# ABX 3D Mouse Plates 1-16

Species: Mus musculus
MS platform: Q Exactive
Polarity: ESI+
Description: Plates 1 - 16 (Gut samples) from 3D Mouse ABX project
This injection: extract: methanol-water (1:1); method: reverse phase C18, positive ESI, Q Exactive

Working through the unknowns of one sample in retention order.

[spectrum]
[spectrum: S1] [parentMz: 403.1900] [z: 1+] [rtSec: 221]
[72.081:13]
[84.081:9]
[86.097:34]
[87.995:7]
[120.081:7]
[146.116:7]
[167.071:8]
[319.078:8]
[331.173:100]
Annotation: By mass alone: 120.081 C8H10N+, 86.097 C5H12N+, 84.081 C5H10N+, 72.081 C4H10N+. Commonly read as 86.097 (leucine or isoleucine immonium), though other structures fit. No formula scored well. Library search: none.

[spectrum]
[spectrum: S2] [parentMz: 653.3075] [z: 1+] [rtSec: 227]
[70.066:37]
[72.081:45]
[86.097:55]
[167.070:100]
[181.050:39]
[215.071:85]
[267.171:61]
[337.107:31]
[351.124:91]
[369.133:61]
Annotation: By mass alone: 86.097 C5H12N+, 72.081 C4H10N+, 70.066 C4H8N+. Commonly read as 86.097 (leucine or isoleucine immonium), 70.066 (proline immonium), though other structures fit. Ranked ion formulas (unconfirmed): C35H45N2O10+ (100% of fragment height). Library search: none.

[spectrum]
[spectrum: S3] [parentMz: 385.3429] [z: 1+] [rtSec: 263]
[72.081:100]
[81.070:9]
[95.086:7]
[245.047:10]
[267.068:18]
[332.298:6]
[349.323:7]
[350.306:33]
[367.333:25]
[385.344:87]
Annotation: Ion C22H45N2O3+, likely [M+H]+ of C22H44N2O3; structure open. Confidence 0.90.
Fragment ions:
72.081 = C4H10N+
81.070 = C6H9+
95.086 = C7H11+
349.323 = C22H41N2O+ (loss of 2 H2O)
350.306 = C22H40NO2+ (loss of H2O + NH3)
367.333 = C22H43N2O2+ (loss of H2O)
385.344 = precursor

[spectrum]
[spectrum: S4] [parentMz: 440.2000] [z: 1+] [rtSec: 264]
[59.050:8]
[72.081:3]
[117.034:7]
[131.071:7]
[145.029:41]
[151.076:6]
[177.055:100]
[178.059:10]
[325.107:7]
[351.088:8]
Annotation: By mass alone: 131.071 C6H11O3+, 59.050 C3H7O+. No formula scored well. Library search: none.

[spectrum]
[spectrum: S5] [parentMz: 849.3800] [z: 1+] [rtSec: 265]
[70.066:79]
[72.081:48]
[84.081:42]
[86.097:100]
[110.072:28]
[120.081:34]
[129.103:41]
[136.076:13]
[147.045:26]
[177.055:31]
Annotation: By mass alone: 136.076 C8H10NO+, 129.103 C6H13N2O+, 120.081 C8H10N+, 110.072 C5H8N3+, 86.097 C5H12N+, 84.081 C5H10N+, 72.081 C4H10N+, 70.066 C4H8N+. Commonly read as 120.081 (phenylalanine immonium), 110.072 (histidine immonium), 86.097 (leucine or isoleucine immonium), though other structures fit. No formula scored well. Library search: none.

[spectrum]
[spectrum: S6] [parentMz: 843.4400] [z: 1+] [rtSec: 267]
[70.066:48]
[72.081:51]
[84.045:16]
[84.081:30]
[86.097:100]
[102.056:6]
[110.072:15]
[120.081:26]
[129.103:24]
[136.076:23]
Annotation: By mass alone: 136.076 C8H10NO+, 129.103 C6H13N2O+, 120.081 C8H10N+, 110.072 C5H8N3+, 102.056 C4H8NO2+, 86.097 C5H12N+, 84.081 C5H10N+, 84.045 C4H6NO+, 72.081 C4H10N+, 70.066 C4H8N+. Commonly read as 136.076 (tyrosine immonium), 120.081 (phenylalanine immonium), 110.072 (histidine immonium), though other structures fit. No formula scored well. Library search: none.

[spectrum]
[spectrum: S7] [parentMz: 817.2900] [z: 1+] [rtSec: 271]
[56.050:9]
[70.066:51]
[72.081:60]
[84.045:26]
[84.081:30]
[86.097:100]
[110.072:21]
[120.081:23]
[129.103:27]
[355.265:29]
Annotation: By mass alone: 129.103 C6H13N2O+, 120.081 C8H10N+, 110.072 C5H8N3+, 86.097 C5H12N+, 84.081 C5H10N+, 84.045 C4H6NO+, 72.081 C4H10N+, 70.066 C4H8N+, 56.050 C3H6N+. Commonly read as 120.081 (phenylalanine immonium), 110.072 (histidine immonium), 86.097 (leucine or isoleucine immonium), though other structures fit. No formula scored well. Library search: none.

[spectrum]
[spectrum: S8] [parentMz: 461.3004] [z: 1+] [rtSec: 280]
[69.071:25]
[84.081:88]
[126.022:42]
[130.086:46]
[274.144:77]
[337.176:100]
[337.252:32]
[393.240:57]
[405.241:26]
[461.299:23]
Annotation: Ion C26H41N2O5+, likely [M+H]+ of C26H40N2O5; structure open. Confidence 0.87.
Fragment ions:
69.071 = C5H9+
84.081 = C5H10N+
130.086 = C6H12NO2+
274.144 = C16H20NO3+ (loss of C10H21NO2)
337.176 = C17H25N2O5+ (loss of C9H16)
393.240 = C21H33N2O5+ (loss of C5H8)
405.241 = C22H33N2O5+ (loss of C4H8)
461.299 = precursor

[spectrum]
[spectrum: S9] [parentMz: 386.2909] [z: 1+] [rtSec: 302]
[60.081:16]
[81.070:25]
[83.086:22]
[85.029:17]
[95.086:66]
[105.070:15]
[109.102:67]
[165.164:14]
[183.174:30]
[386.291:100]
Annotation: Ion C21H40NO5+, likely [M+H]+ of C21H39NO5; structure open. Confidence 0.82.
Fragment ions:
60.081 = C3H10N+
81.070 = C6H9+
83.086 = C6H11+
85.029 = C4H5O2+
95.086 = C7H11+
105.070 = C8H9+
109.102 = C8H13+
165.164 = C12H21+
183.174 = C12H23O+
386.291 = precursor

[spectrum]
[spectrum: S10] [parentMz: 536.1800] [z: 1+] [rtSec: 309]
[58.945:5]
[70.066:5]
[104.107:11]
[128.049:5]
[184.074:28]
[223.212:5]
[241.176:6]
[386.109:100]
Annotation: By mass alone: 104.107 C5H14NO+, 70.066 C4H8N+. No formula scored well. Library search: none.

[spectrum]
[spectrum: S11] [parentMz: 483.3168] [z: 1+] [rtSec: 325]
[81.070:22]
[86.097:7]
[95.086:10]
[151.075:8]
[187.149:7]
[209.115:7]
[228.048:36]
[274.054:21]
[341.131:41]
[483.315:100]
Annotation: By mass alone: 95.086 C7H11+, 86.097 C5H12N+, 81.070 C6H9+. Commonly read as 86.097 (leucine or isoleucine immonium), though other structures fit. No formula scored well. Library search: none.

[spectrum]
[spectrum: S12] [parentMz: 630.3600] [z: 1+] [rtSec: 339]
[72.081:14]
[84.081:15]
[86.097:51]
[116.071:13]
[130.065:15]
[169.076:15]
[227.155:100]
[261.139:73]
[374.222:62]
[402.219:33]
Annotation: By mass alone: 130.065 C9H8N+, 116.071 C5H10NO2+, 86.097 C5H12N+, 84.081 C5H10N+, 72.081 C4H10N+. Commonly read as 130.065 (indole methylene), 86.097 (leucine or isoleucine immonium), though other structures fit. No formula scored well. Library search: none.

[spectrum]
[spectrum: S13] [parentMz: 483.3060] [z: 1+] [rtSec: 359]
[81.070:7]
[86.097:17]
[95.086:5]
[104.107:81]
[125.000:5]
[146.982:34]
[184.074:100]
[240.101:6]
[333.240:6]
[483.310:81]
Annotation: By mass alone: 104.107 C5H14NO+, 86.097 C5H12N+, 81.070 C6H9+. Commonly read as 104.107 (choline), though other structures fit. No formula scored well. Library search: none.

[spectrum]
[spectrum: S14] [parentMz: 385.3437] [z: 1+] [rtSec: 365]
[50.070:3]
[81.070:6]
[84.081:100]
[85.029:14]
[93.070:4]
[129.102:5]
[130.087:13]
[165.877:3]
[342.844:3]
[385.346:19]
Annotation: Ion C22H45N2O3+, likely [M+H]+ of C22H44N2O3; structure open. Class: Carboxylic acids and derivatives. Confidence 0.95.
Ranked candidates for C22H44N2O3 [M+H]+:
2-amino-6-(hexadecanoylamino)hexanoic acid, CCCCCCCCCCCCCCCC(=O)NCCCCC(N)C(=O)O 0.18
Lys-C16:0, CCCCCCCCCCCCCCCC(=O)NC(CCCCN)C(=O)O 0.12
none of these 0.70
Fragment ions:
81.070 = C6H9+
84.081 = C5H10N+
85.029 = C4H5O2+
129.102 = C6H13N2O+
130.087 = C6H12NO2+
385.346 = precursor

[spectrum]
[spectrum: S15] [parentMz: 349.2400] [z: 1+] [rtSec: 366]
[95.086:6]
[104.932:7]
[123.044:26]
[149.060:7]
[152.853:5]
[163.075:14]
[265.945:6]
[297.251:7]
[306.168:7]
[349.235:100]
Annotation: By mass alone: 123.044 C7H7O2+, 95.086 C7H11+. Ranked ion formulas (unconfirmed): C18H37O4S+ (53% of fragment height). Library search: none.

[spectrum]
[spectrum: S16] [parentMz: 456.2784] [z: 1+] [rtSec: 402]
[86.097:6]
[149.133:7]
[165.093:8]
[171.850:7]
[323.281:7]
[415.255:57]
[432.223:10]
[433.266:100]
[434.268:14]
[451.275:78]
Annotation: By mass alone: 149.133 C11H17+, 86.097 C5H12N+. No formula scored well. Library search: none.

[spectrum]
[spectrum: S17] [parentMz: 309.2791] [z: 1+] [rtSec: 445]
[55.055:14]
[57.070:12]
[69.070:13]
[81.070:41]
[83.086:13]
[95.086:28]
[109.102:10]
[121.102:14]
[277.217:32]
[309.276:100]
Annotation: By mass alone: 121.102 C9H13+, 109.102 C8H13+, 95.086 C7H11+, 83.086 C6H11+, 81.070 C6H9+, 69.070 C5H9+, 57.070 C4H9+, 55.055 C4H7+. No formula scored well. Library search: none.

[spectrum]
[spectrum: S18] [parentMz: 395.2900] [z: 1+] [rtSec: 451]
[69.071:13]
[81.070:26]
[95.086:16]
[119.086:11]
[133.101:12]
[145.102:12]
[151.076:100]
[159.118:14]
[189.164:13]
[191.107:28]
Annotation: Best ion formula, uncertain: C22H39N2O4+. Confidence 0.57.
Fragment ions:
69.071 = C5H9+
81.070 = C6H9+
95.086 = C7H11+
119.086 = C9H11+
133.101 = C10H13+
145.102 = C11H13+
151.076 = C9H11O2+
159.118 = C12H15+
189.164 = C14H21+
191.107 = C12H15O2+

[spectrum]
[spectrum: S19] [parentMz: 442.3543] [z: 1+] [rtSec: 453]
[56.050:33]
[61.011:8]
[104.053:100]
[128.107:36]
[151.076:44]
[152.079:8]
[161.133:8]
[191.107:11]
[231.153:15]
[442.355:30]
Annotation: By mass alone: 161.133 C12H17+, 128.107 C7H14NO+, 56.050 C3H6N+. No formula scored well. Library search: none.

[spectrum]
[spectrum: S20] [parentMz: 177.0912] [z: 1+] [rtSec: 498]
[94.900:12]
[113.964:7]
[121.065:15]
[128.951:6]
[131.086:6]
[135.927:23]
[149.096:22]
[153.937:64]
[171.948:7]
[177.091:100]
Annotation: Best ion formula, uncertain: C11H13O2+.
